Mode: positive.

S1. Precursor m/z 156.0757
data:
- {mz: 110.0717, intensity: 999, label: "C5H8N3+ (loss of CH2O2)"}
- {mz: 98.9753, intensity: 405}
- {mz: 156.0774, intensity: 310, label: "C6H10N3O2+ precursor"}
Best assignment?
Tentatively histidine, NC(Cc1c[nH]cn1)C(=O)O (C6H9N3O2, [M+H]+). RT 15.7 min. Collision energy 20.
Ranked candidates for C6H9N3O2 [M+H]+: histidine, NC(Cc1c[nH]cn1)C(=O)O 69%; none of these 31%

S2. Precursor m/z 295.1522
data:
- {mz: 70.0654, intensity: 999, label: "C4H8N+"}
- {mz: 277.1378, intensity: 857, label: "C11H21N2O6+ (loss of H2O)"}
- {mz: 295.1493, intensity: 831, label: "C11H23N2O7+ precursor"}
Identity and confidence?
Likely formula C11H22N2O7 ([M+H]+, ion C11H23N2O7+). This scan alone may not settle the call. RT 15.9 min. Collision energy 20.

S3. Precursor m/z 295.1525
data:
- {mz: 116.0713, intensity: 999, label: "C5H10NO2+"}
- {mz: 295.1498, intensity: 918, label: "C11H23N2O7+ precursor"}
- {mz: 70.0659, intensity: 554, label: "C4H8N+"}
- {mz: 259.1296, intensity: 532, label: "C11H19N2O5+ (loss of 2 H2O)"}
- {mz: 277.1402, intensity: 422, label: "C11H21N2O6+ (loss of H2O)"}
Identity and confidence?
Likely formula C11H22N2O7 ([M+H]+, ion C11H23N2O7+). This scan alone may not settle the call. RT 15.9 min. Collision energy 20.

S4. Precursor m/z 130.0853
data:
- {mz: 84.0810, intensity: 999, label: "C5H10N+ (loss of CH2O2)"}
- {mz: 86.0967, intensity: 515, label: "C5H12N+ (loss of CO2)"}
Best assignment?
Likely formula C6H11NO2 ([M+H]+, ion C6H12NO2+). This scan alone may not settle the call. RT 15.9 min. Collision energy 20.

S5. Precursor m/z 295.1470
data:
- {mz: 147.1139, intensity: 999, label: "C6H15N2O2+"}
- {mz: 70.0650, intensity: 619, label: "C4H8N+"}
- {mz: 130.0873, intensity: 574, label: "C6H12NO2+"}
- {mz: 295.1503, intensity: 540, label: "C11H23N2O7+ precursor"}
- {mz: 116.0718, intensity: 465, label: "C5H10NO2+"}
- {mz: 259.1293, intensity: 367, label: "C11H19N2O5+ (loss of 2 H2O)"}
- {mz: 277.1398, intensity: 260, label: "C11H21N2O6+ (loss of H2O)"}
- {mz: 84.0809, intensity: 231, label: "C5H10N+"}
What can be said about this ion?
Best ion formula, uncertain: C11H23N2O7+. RT 16.0 min. Collision energy 20.

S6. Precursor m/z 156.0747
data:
- {mz: 110.0718, intensity: 999, label: "C5H8N3+ (loss of CH2O2)"}
- {mz: 83.0611, intensity: 282, label: "C4H7N2+ (loss of C2H3NO2)"}
- {mz: 98.9758, intensity: 226}
Annotation?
Tentatively histidine, NC(Cc1c[nH]cn1)C(=O)O (C6H9N3O2, [M+H]+). RT 16.0 min. Collision energy 20.
Ranked candidates for C6H9N3O2 [M+H]+: histidine, NC(Cc1c[nH]cn1)C(=O)O 69%; none of these 31%

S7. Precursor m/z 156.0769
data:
- {mz: 110.0712, intensity: 999, label: "C5H8N3+ (loss of CH2O2)"}
- {mz: 83.0599, intensity: 309, label: "C4H7N2+ (loss of C2H3NO2)"}
Identity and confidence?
Tentatively histidine, NC(Cc1c[nH]cn1)C(=O)O (C6H9N3O2, [M+H]+). RT 16.0 min. Collision energy 20.
Ranked candidates for C6H9N3O2 [M+H]+: histidine, NC(Cc1c[nH]cn1)C(=O)O 69%; none of these 31%

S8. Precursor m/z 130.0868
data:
- {mz: 84.0809, intensity: 999, label: "C5H10N+ (loss of CH2O2)"}
- {mz: 130.0874, intensity: 179, label: "C6H12NO2+ precursor"}
- {mz: 85.0844, intensity: 84}
What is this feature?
Likely formula C6H11NO2 ([M+H]+, ion C6H12NO2+). RT 16.1 min. Collision energy 20.
Ranked candidates for C6H11NO2 [M+H]+: Pipecolic acid, O=C(O)C1CCCCN1 22%; cycloleucine, NC1(C(=O)O)CCCC1 6%; 4-Methyl-2-pyroolidine carboxylic acid, CC1CNC(C(=O)O)C1 3%; none of these 69%

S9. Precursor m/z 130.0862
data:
- {mz: 84.0809, intensity: 999, label: "C5H10N+ (loss of CH2O2)"}
- {mz: 130.0872, intensity: 160, label: "C6H12NO2+ precursor"}
- {mz: 85.0845, intensity: 85}
Best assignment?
Likely formula C6H11NO2 ([M+H]+, ion C6H12NO2+). RT 16.2 min. Collision energy 20.

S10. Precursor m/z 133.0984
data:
- {mz: 70.0651, intensity: 999, label: "C4H8N+ (loss of CH5NO2)"}
- {mz: 116.0717, intensity: 217, label: "C5H10NO2+ (loss of NH3)"}
Which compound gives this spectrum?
Tentatively Ornithine, NCCCC(N)C(=O)O (C5H12N2O2, [M+H]+). RT 16.3 min. Collision energy 20.
Ranked candidates for C5H12N2O2 [M+H]+: Ornithine, NCCCC(N)C(=O)O 67%; none of these 33%

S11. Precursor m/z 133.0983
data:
- {mz: 70.0654, intensity: 999, label: "C4H8N+ (loss of CH5NO2)"}
- {mz: 116.0722, intensity: 166, label: "C5H10NO2+ (loss of NH3)"}
Which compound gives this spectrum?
Tentatively Ornithine, NCCCC(N)C(=O)O (C5H12N2O2, [M+H]+). RT 16.4 min. Collision energy 20.
Ranked candidates for C5H12N2O2 [M+H]+: Ornithine, NCCCC(N)C(=O)O 67%; none of these 33%

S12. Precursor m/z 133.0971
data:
- {mz: 70.0651, intensity: 999, label: "C4H8N+ (loss of CH5NO2)"}
- {mz: 116.0714, intensity: 161, label: "C5H10NO2+ (loss of NH3)"}
Annotation?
Tentatively Ornithine, NCCCC(N)C(=O)O (C5H12N2O2, [M+H]+). RT 16.4 min. Collision energy 20.
Ranked candidates for C5H12N2O2 [M+H]+: Ornithine, NCCCC(N)C(=O)O 67%; none of these 33%

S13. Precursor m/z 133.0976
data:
- {mz: 70.0652, intensity: 999, label: "C4H8N+ (loss of CH5NO2)"}
- {mz: 116.0715, intensity: 182, label: "C5H10NO2+ (loss of NH3)"}
- {mz: 71.0681, intensity: 83}
Annotation?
Tentatively Ornithine, NCCCC(N)C(=O)O (C5H12N2O2, [M+H]+). RT 16.4 min. Collision energy 20.
Ranked candidates for C5H12N2O2 [M+H]+: Ornithine, NCCCC(N)C(=O)O 67%; none of these 33%

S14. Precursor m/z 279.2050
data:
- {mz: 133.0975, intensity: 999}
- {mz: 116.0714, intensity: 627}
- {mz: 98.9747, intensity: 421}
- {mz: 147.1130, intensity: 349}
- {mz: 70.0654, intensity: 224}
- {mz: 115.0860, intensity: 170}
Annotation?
Small ions: 116.0714 C5H10NO2+, 115.0860 C5H11N2O+, 70.0654 C4H8N+. RT 16.4 min. Collision energy 20.

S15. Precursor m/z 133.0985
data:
- {mz: 70.0653, intensity: 999, label: "C4H8N+ (loss of CH5NO2)"}
- {mz: 116.0714, intensity: 142, label: "C5H10NO2+ (loss of NH3)"}
- {mz: 71.0681, intensity: 34}
What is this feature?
Tentatively Ornithine, NCCCC(N)C(=O)O (C5H12N2O2, [M+H]+). This scan alone may not settle the call. RT 16.4 min. Collision energy 20.
Ranked candidates for C5H12N2O2 [M+H]+: Ornithine, NCCCC(N)C(=O)O 62%; none of these 38%

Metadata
Species: Homo sapiens
Instrument: Bruker Impact II QqTOF
Sample: material: serum; method: HILIC; SeQuant ZIC-pHILIC Column; Bruker Impact II QqTOF; clinical group: compensated NAFLD-related cirrhosis; chromatography: HILIC; SeQuant ZIC-pHILIC Column
Data set: Cirrhosis-related metabolomics study
Accession: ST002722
